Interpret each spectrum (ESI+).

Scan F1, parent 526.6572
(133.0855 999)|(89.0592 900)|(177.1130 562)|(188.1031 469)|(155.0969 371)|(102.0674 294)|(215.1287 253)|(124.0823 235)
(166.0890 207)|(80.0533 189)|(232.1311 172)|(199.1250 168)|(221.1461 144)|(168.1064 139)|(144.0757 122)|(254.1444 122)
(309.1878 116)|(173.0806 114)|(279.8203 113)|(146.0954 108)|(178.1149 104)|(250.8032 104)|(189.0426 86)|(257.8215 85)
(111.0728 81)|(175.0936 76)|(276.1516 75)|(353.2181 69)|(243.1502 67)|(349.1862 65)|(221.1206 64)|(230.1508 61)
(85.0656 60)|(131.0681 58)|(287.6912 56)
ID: Small ions: 146.0954 C10H12N+, 144.0757 C5H10N3O2+, 89.0592 C4H9O2+, 85.0656 C5H9O+. Eluted at 3.8 min.

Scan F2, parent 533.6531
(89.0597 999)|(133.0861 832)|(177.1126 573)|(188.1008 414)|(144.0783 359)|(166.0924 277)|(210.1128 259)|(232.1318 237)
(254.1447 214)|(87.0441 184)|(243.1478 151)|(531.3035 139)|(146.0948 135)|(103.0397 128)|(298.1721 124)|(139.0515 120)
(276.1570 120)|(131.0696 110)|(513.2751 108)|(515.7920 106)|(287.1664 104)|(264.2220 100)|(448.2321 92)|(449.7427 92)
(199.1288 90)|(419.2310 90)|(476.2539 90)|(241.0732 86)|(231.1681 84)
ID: Small ions: 133.0861 C6H13O3+, 103.0397 C4H7O3+, 89.0597 C4H9O2+, 87.0441 C4H7O2+. Eluted at 3.8 min.

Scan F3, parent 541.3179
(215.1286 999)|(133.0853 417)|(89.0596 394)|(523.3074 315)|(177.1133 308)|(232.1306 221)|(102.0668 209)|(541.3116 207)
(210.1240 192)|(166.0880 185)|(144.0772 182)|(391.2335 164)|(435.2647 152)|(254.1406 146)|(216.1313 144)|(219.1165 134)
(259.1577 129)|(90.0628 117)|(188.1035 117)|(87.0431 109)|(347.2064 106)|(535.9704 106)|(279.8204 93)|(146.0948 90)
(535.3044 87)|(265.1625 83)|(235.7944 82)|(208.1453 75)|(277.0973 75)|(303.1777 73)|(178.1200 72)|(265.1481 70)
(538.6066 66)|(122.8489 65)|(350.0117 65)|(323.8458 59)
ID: Ion formula probably C25H49O12+. Eluted at 3.8 min.
Peak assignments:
m/z 87.0431 C4H7O2+
m/z 89.0596 C4H9O2+
m/z 133.0853 C6H13O3+
m/z 210.1240 C12H18O3+•
m/z 215.1286 C11H19O4+
m/z 219.1165 C17H15+
m/z 265.1625 C12H25O6+
m/z 303.1777 C15H27O6+
m/z 347.2064 C17H31O7+
m/z 391.2335 C19H35O8+
m/z 523.3074 C25H47O11+ loss of H2O
Structure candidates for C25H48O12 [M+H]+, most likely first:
O=C(O)CCCCCCCC(=O)OCCOCCOCCOCCOCCOCCOCCOCCO (in silico): 17%
none of these: 83%

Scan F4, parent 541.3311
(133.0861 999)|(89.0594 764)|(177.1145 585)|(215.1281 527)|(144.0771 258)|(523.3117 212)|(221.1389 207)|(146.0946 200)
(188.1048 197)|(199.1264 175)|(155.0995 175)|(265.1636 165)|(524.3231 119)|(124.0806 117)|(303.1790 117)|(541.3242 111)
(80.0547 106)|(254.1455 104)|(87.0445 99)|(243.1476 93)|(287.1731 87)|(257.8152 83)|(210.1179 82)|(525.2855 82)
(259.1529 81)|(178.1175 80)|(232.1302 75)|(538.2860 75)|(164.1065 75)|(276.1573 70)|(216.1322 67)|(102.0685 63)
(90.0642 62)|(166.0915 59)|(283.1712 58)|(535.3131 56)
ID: Small ions: 133.0861 C6H13O3+, 89.0594 C4H9O2+, 87.0445 C4H7O2+. Eluted at 3.9 min.

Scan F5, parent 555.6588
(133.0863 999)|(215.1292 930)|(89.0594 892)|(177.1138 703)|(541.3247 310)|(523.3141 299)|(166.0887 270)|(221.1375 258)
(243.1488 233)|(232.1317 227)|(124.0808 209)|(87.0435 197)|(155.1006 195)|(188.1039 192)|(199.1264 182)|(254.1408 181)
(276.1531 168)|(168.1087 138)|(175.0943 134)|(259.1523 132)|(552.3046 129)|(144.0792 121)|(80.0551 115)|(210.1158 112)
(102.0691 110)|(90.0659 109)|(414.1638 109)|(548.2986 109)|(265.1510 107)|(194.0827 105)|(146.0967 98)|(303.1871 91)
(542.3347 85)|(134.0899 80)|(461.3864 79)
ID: Small ions: 146.0967 C10H12N+, 133.0863 C6H13O3+, 89.0594 C4H9O2+, 87.0435 C4H7O2+. Eluted at 3.9 min.

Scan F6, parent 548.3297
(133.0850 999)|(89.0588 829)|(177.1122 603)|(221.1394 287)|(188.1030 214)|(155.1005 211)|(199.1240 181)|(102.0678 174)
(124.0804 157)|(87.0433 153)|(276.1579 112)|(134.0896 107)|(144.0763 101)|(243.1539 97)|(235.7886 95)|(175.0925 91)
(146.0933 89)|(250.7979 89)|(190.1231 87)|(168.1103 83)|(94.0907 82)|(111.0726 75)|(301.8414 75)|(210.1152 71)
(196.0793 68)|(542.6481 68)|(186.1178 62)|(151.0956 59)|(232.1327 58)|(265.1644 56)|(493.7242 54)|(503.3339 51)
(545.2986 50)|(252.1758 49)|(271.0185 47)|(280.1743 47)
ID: Ion formula probably C23H50NO13+. A better scan would help confirm this. Eluted at 3.9 min.
Peak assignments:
m/z 87.0433 C4H7O2+
m/z 89.0588 C4H9O2+
m/z 133.0850 C6H13O3+
m/z 151.0956 C6H15O4+
m/z 177.1122 C8H17O4+
m/z 190.1231 C12H16NO+
m/z 221.1394 C13H19NO2+•
m/z 232.1327 C14H18NO2+
m/z 265.1644 C12H25O6+
m/z 276.1579 C16H22NO3+
m/z 280.1743 C12H26NO6+

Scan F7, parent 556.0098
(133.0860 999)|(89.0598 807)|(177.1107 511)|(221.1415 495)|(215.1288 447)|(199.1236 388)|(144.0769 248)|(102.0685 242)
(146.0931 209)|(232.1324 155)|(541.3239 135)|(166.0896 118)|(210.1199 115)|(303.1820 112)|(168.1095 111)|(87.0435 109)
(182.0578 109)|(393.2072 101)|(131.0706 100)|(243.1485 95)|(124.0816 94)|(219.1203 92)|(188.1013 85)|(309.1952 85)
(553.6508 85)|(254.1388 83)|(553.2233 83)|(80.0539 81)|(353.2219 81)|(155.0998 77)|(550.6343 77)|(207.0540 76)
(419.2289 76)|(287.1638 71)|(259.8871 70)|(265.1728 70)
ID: Small ions: 133.0860 C6H13O3+, 131.0706 C6H11O3+, 89.0598 C4H9O2+, 87.0435 C4H7O2+. Eluted at 3.9 min.

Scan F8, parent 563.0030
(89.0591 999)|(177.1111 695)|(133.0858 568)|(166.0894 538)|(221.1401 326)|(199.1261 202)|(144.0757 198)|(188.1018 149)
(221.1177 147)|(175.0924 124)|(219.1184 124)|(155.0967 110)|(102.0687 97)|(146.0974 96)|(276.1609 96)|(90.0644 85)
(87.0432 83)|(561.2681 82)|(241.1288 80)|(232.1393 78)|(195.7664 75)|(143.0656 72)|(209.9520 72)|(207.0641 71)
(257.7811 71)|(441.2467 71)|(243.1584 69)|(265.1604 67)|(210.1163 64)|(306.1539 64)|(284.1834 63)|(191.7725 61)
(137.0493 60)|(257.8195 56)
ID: Small ions: 144.0757 C5H10N3O2+, 89.0591 C4H9O2+, 87.0432 C4H7O2+. Eluted at 3.9 min.

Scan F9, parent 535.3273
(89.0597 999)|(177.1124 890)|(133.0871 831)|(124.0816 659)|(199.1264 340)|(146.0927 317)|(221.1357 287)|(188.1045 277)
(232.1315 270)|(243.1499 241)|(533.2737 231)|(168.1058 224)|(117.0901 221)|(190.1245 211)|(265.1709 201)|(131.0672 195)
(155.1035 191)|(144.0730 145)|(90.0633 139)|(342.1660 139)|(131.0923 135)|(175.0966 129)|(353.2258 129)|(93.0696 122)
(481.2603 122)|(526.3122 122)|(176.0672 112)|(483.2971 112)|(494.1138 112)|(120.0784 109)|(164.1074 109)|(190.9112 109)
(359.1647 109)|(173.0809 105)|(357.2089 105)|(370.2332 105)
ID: Ion formula probably C30H47O8+. A better scan would help confirm this. Eluted at 3.9 min.

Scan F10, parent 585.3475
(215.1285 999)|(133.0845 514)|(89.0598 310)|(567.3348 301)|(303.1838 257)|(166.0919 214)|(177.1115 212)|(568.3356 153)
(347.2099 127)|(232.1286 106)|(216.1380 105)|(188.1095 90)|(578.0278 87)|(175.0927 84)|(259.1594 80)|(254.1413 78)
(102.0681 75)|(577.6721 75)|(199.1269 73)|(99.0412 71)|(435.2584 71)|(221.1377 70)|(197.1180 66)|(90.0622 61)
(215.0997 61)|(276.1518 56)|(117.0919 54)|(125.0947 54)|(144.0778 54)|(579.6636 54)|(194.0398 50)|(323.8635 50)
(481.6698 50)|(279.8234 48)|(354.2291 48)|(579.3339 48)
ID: Likely formula C27H52O13 ([M+H]+, ion C27H53O13+). A better scan would help confirm this. Eluted at 3.9 min.
Peak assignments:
m/z 89.0598 C4H9O2+
m/z 177.1115 C8H17O4+
m/z 197.1180 C11H17O3+
m/z 215.1285 C11H19O4+
m/z 221.1377 C10H21O5+
m/z 435.2584 C21H39O9+
m/z 567.3348 C27H51O12+ loss of H2O
Structure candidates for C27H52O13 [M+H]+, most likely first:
C#CCOCCOCCOCCOCCOCCOCCOCCOCCOCCOCCOCCOCCO: 35%
none of these: 65%

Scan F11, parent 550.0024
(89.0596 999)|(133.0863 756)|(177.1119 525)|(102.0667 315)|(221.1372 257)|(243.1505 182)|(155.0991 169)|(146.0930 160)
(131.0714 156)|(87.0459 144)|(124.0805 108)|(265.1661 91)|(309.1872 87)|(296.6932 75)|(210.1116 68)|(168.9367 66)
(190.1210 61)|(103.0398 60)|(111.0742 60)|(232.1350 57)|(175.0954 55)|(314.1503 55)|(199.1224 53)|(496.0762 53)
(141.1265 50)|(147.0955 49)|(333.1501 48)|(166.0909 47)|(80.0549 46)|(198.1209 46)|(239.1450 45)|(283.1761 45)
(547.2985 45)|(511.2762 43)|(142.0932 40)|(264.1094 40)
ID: Small ions: 133.0863 C6H13O3+, 89.0596 C4H9O2+. Eluted at 3.9 min.

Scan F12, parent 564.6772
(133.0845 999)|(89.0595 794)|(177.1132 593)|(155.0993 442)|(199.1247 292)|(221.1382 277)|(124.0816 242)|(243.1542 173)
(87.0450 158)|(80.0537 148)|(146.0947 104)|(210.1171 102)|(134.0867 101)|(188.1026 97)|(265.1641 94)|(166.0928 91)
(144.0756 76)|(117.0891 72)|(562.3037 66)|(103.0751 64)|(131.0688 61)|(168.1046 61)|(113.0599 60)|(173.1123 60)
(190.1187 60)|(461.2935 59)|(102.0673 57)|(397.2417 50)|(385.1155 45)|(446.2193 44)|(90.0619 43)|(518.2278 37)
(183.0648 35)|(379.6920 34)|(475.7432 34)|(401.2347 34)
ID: Small ions: 144.0756 C5H10N3O2+, 113.0599 C6H9O2+, 89.0595 C4H9O2+. Eluted at 3.9 min.

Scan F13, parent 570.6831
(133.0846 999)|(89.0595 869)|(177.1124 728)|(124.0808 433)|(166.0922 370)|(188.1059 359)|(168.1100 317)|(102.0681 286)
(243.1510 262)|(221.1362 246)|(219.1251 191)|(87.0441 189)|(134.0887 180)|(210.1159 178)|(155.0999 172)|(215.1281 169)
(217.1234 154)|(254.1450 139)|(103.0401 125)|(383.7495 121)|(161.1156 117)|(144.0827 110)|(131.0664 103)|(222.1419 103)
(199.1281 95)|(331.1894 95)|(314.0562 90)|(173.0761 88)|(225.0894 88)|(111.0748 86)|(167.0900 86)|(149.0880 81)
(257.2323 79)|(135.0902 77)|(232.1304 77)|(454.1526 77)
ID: Small ions: 89.0595 C4H9O2+, 87.0441 C4H7O2+. Eluted at 3.9 min.

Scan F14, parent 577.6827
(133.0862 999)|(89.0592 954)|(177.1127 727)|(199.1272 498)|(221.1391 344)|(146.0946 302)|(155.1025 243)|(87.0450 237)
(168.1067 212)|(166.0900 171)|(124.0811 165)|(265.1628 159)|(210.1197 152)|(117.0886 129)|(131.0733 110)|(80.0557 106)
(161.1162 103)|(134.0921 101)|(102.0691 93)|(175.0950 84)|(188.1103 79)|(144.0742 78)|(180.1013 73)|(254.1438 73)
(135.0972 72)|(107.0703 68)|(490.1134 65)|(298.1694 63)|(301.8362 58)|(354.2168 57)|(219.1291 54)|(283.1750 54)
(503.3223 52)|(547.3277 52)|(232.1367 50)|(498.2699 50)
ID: Small ions: 133.0862 C6H13O3+, 107.0703 C4H11O3+, 89.0592 C4H9O2+. Eluted at 3.9 min.

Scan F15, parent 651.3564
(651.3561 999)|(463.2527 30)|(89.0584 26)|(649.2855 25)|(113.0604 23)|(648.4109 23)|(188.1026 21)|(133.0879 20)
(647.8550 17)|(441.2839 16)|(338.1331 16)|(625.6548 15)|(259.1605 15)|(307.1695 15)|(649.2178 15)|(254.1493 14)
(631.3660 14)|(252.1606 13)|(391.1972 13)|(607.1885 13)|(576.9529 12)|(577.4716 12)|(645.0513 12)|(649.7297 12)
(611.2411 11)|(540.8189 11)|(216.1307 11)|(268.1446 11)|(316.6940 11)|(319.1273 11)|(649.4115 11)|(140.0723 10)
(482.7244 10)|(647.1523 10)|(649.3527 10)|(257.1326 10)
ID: Composition C29H56NaO14+; not identified further. Another ion of the same compound would help confirm this. Eluted at 3.9 min.

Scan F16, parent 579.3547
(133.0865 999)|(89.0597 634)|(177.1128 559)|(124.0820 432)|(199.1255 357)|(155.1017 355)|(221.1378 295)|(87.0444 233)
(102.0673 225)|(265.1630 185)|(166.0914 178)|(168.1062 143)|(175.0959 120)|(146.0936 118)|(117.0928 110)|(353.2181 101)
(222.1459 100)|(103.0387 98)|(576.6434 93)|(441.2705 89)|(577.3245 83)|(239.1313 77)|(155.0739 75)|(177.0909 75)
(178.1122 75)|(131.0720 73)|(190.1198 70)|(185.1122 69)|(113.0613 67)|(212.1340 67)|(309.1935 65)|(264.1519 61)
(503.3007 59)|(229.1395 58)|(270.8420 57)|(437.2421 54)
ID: Ion formula probably C32H51O9+. A better scan would help confirm this. Eluted at 3.9 min.
Peak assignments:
m/z 87.0444 C4H7O2+
m/z 103.0387 C4H7O3+
m/z 175.0959 C8H15O4+
m/z 177.0909 C11H13O2+
m/z 265.1630 C12H25O6+
m/z 353.2181 C16H33O8+
m/z 503.3007 C29H43O7+ loss of C3H8O2

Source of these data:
Organism or sample type: Homo sapiens
MS platform: maXis
Study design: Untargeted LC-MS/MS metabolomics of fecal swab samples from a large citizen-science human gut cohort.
Material: feces
Extract: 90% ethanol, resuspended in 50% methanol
Clinical group: healthy
Dataset: AmericanGut3K dataset
